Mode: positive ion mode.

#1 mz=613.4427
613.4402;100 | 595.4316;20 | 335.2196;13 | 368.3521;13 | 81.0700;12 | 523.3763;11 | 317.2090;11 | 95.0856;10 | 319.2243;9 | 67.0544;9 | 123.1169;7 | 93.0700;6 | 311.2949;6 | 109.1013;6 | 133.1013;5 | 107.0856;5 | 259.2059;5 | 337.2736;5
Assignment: Mass differences fit H2O to 595.4316. Fragments with one fitting formula: 133.1013 C10H13+, 123.1169 C9H15+, 109.1013 C8H13+, 107.0856 C8H11+, 95.0856 C7H11+, 93.0700 C7H9+, 81.0700 C6H9+, 67.0544 C5H7+. Formula candidates: C34H65N2O3S2+ (100% of fragment height). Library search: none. RT 8.3 min.

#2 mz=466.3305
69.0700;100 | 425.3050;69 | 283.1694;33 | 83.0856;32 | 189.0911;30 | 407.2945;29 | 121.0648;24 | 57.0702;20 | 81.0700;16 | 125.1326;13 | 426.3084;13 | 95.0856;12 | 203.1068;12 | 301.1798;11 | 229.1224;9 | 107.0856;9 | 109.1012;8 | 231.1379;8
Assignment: Fragments with one fitting formula: 125.1326 C9H17+, 121.0648 C8H9O+, 109.1012 C8H13+, 107.0856 C8H11+, 95.0856 C7H11+, 83.0856 C6H11+, 81.0700 C6H9+, 69.0700 C5H9+, 57.0702 C4H9+. Formula candidates: C30H44NO3+ (96% of fragment height). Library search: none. RT 8.3 min.

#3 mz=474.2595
474.2593;100 "C21H42NNaO7P+ precursor" | 229.0687;19 | 273.0586;18 | 87.0442;12 "C4H7O2+" | 253.1955;9 "C19H25+" | 309.2792;7 "C20H37O2+" | 456.2493;7 "C21H40NNaO6P+" | 62.9820;7 | 195.0992;7 "C9H16NaO3+" | 81.0700;6 "C6H9+" | 241.0688;6 | 190.0840;5 | 313.2162;5 | 69.0700;5 "C5H9+" | 95.0857;5 "C7H11+" | 203.1069;5 "C13H15O2+" | 430.2315;4 | 173.0061;4
Assignment: Ion formula probably C21H42NNaO7P+. The call may need more than this one scan. RT 8.3 min.

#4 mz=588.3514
588.3528;100 "C33H50NO8+ precursor" | 60.0447;45 "C2H6NO+" | 570.3421;25 "C33H48NO7+" | 300.2896;14 "C18H38NO2+" | 314.1023;12 "C17H16NO5+" | 271.0602;11 "C15H11O5+" | 332.1129;10 "C17H18NO6+" | 288.0866;10 "C15H14NO5+" | 330.0970;7 "C17H16NO6+" | 282.2791;7 "C18H36NO+" | 287.0791;6 "C15H13NO5+•" | 74.0601;5 "C3H8NO+" | 296.0916;5 "C17H14NO4+" | 571.3458;5 | 312.0866;5 "C17H14NO5+" | 191.0704;5 "C11H11O3+" | 217.0861;5 "C13H13O3+" | 265.2522;5 "C18H33O+"
Assignment: Ion formula probably C33H50NO8+. RT 8.3 min.

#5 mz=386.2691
214.1075;100 | 386.2689;95 "C24H36NO3+ precursor" | 368.2585;58 "C24H34NO2+" | 170.1177;50 "C9H16NO2+" | 173.1326;30 "C13H17+" | 196.1334;26 "C11H18NO2+" | 191.1796;17 "C14H23+" | 175.1483;12 "C13H19+" | 369.2615;11 | 196.0967;9 "C10H14NO3+" | 199.1483;9 "C15H19+" | 182.1178;7 "C10H16NO2+" | 95.0856;7 "C7H11+" | 189.1639;7 "C14H21+" | 215.1110;6 | 119.0856;6 "C9H11+" | 358.2739;5 "C23H36NO2+" | 311.1880;5
Assignment: Likely formula C24H35NO3 ([M+H]+, ion C24H36NO3+). RT 8.2 min.

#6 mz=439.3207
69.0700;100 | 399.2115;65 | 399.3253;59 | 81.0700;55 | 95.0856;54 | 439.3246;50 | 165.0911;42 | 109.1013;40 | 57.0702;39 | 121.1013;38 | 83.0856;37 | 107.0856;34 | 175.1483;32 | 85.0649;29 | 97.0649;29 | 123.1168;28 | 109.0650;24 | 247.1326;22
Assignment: Fragments with one fitting formula: 123.1168 C9H15+, 109.1013 C8H13+, 109.0650 C7H9O+, 107.0856 C8H11+, 97.0649 C6H9O+, 95.0856 C7H11+, 85.0649 C5H9O+, 83.0856 C6H11+, 81.0700 C6H9+, 69.0700 C5H9+, 57.0702 C4H9+. Formula: undetermined. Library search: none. RT 8.3 min.

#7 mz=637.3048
581.2426;100 "C29H43O8P2+" | 337.0236;56 "C11H15O8P2+" | 525.1802;48 "C25H35O8P2+" | 637.3047;43 "C33H51O8P2+ precursor" | 393.0862;29 "C15H23O8P2+" | 57.0702;23 "C4H9+" | 147.1169;18 "C11H15+" | 582.2457;17 | 469.1175;15 "C21H27O8P2+" | 83.0491;13 "C5H7O+" | 239.0468;9 "C11H12O4P+" | 526.1843;7 | 227.2005;5 "C14H27O2+" | 199.1328;3 | 338.0270;3 | 413.0553;3 | 227.0469;3 | 295.1090;3
Assignment: Ion formula probably C33H51O8P2+. RT 8.3 min.
Chance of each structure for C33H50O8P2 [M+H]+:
  CC(C)(C)c1ccc(OP2(=O)OCC3(CO2)COP(=O)(Oc2ccc(C(C)(C)C)cc2C(C)(C)C)OC3)c(C(C)(C)C)c1, p=47%
  something else, p=53%

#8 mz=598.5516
598.5518;100 "C35H72N3O4+ precursor" | 200.1646;92 "C11H22NO2+" | 382.3678;7 "C24H48NO2+" | 201.1680;5 | 182.1541;5 "C11H20NO+" | 72.0809;3 | 98.0601;3
Assignment: Ion formula probably C35H72N3O4+. RT 8.3 min.

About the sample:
Sample origin: Alternaria
Acquired on: Q Exactive
Sample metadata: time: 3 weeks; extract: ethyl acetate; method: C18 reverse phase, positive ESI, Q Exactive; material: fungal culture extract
Dataset: Chemical and Genetic Fungal Diversity
MassIVE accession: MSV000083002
